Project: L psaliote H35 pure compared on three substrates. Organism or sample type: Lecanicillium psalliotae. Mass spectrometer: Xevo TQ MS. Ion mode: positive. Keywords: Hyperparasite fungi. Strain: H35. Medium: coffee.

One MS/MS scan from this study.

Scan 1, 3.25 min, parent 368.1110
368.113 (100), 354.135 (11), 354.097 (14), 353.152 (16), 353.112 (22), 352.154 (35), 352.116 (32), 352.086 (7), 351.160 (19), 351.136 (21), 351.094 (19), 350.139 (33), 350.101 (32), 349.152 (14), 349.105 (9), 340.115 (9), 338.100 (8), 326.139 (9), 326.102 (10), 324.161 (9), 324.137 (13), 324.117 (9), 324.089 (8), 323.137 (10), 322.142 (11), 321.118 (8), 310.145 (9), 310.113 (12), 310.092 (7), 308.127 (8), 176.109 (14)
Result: Mass differences fit H2O to 350.101, CH2O to 338.100.
